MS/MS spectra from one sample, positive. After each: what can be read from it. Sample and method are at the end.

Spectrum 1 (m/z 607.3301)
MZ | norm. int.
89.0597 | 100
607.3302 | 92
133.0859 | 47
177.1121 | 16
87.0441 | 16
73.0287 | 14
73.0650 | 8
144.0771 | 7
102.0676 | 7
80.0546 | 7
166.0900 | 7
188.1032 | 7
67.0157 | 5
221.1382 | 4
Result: Tentative composition C29H51O13+. A better scan would help confirm this. It comes off at 4.1 min.
Structure candidates for C29H50O13 [M+H]+, most likely first: O=Cc1ccc(OCCOCCOCCOCCOCCOCCOCCOCCOCCOCCOCCO)cc1: 0.15; other: 0.85

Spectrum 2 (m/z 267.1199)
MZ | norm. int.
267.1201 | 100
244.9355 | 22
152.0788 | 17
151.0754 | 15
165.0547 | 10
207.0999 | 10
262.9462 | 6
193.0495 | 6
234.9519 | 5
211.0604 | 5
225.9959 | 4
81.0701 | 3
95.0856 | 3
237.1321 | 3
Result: Neutral losses: C2H4O2 to 207.0999. Assigned ions: 207.0999 C10H16NaO3+, 165.0547 C9H9O3+, 151.0754 C9H11O2+. C12H20NaO5+; most likely C12H20O5 as [M+Na]+. No structure assigned. It comes off at 4.3 min.

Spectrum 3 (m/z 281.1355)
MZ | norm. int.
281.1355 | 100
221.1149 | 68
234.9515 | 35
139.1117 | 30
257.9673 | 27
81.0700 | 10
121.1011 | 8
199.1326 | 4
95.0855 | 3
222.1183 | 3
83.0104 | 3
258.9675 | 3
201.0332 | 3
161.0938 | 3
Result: Likely metal adduct ion. It comes off at 4.2 min.

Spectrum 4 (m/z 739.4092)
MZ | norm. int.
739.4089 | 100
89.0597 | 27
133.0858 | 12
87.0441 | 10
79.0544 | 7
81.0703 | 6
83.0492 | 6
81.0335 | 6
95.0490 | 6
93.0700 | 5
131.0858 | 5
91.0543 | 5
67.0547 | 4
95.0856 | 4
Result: C33H64NaO16+; most likely C33H64O16 as [M+Na]+. No structure assigned. Another ion of the same compound would help confirm this. It comes off at 4.2 min.

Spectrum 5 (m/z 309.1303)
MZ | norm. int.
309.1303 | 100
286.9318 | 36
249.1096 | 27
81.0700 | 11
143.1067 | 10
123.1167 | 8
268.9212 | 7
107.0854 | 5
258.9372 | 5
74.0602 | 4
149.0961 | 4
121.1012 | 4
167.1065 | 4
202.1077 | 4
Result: Neutral losses: C2H4O2 to 249.1096. Assigned ions: 249.1096 C12H18NaO4+, 81.0700 C6H9+. C14H22NaO6+; most likely C14H22O6 as [M+Na]+. No structure assigned. It comes off at 4.2 min.

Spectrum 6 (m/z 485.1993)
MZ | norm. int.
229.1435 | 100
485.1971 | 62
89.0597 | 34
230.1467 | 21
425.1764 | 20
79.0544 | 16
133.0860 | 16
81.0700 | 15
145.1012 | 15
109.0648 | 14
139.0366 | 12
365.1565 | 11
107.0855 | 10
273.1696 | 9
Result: By mass alone: 145.1012 C11H13+, 109.0648 C7H9O+, 89.0597 C4H9O2+, 81.0700 C6H9+, 79.0544 C6H7+. Often a marker: 89.0597 (polyethylene glycol unit); isomers are possible. Ranked ion formulas (unconfirmed): C21H34NaO11+ (94% of fragment height). It comes off at 4.2 min.

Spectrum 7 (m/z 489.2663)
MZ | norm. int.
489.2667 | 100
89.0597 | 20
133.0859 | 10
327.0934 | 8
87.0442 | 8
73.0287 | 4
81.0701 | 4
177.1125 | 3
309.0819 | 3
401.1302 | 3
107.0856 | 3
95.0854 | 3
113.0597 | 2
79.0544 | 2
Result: Tentative composition C22H42NaO10+. Another ion of the same compound would help confirm this. It comes off at 4.2 min.

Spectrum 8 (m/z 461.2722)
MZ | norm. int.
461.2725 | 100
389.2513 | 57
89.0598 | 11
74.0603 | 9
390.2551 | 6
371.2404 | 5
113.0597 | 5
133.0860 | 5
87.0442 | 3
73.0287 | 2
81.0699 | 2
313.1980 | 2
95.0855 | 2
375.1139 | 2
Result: C21H42NaO9+; most likely C21H42O9 as [M+Na]+. No structure assigned. A better scan would help confirm this. It comes off at 4.2 min.
Structure candidates for C21H42O9 [M+Na]+, most likely first: CCCCCCOCCOCCOCCOCCOCCOCCOCCC(=O)O: 0.31; CC(O)COC(C)COC(C)COC(C)COC(C)COC(C)COCCC(=O)O: 0.14; other: 0.55

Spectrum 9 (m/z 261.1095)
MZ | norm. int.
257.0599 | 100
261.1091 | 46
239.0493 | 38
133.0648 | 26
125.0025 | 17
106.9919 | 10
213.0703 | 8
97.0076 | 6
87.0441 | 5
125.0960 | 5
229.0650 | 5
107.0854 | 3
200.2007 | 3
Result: Tentative composition C13H18NaO4+. Another ion of the same compound would help confirm this. Much of the strong signal is not assigned to this ion. It comes off at 4.1 min.

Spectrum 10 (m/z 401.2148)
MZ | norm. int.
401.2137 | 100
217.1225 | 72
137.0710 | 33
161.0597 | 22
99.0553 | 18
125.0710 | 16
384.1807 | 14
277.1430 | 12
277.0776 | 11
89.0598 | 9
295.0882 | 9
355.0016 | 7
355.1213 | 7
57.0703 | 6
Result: By mass alone: 137.0710 C7H9N2O+, 125.0710 C6H9N2O+, 99.0553 C4H7N2O+, 89.0598 C4H9O2+, 57.0703 C4H9+. It comes off at 4.1 min.

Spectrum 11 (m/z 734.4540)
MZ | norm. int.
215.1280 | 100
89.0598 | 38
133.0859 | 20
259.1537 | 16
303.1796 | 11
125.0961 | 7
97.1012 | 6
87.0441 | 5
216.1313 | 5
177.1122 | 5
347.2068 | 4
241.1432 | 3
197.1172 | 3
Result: Fragment formulas: 215.1280 C11H19O4+, 89.0598 C4H9O2+. C33H68NO16+; most likely C33H64O16 as [M+NH4]+. No structure assigned. It comes off at 4.2 min.

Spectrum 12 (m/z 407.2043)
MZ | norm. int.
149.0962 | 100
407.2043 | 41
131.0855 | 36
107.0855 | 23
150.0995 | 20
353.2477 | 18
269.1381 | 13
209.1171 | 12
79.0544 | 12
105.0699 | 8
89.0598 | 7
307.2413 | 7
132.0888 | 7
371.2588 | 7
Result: Fragments: 269.1381 C14H21O5+, 209.1171 C12H17O3+, 149.0962 C10H13O+, 131.0855 C10H11+, 107.0855 C8H11+, 79.0544 C6H7+. C20H32NaO7+; most likely C20H32O7 as [M+Na]+. No structure assigned. It comes off at 4.2 min.

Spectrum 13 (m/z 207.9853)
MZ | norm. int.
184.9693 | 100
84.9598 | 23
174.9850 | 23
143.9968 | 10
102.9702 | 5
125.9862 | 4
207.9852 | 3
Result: Likely inorganic or metal-containing ion. It comes off at 4.1 min.

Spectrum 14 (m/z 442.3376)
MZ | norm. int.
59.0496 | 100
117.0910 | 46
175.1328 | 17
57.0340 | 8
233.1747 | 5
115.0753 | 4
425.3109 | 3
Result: Assigned ions: 233.1747 C12H25O4+, 175.1328 C9H19O3+, 117.0910 C6H13O2+, 115.0753 C6H11O2+, 59.0496 C3H7O+, 57.0340 C3H5O+. [M+NH4]+ of C21H44O8, probably PPG (7), CC(O)COC(C)COC(C)COC(C)COC(C)COC(C)COC(C)CO. Likely class: Organooxygen compounds. It comes off at 4.2 min.
Structure candidates for C21H44O8 [M+NH4]+, most likely first: PPG (7), CC(O)COC(C)COC(C)COC(C)COC(C)COC(C)COC(C)CO: 0.86; CC(O)COCC(C)OCC(C)OCC(C)OCC(C)OCC(C)OCC(C)O: 0.03; other: 0.11

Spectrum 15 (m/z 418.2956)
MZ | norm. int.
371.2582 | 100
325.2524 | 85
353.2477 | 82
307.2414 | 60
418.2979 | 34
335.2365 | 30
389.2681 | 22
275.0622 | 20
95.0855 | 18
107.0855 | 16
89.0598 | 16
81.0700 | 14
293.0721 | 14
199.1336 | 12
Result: Tentative composition C25H40NO4+. A better scan would help confirm this. It comes off at 4.2 min.

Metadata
Species: Homo sapiens
MS platform: Q Exactive
Study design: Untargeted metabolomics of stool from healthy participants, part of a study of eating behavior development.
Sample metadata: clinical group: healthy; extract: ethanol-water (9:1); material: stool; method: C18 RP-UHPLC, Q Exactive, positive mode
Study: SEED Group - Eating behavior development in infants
Keywords: Metabolomics
Repository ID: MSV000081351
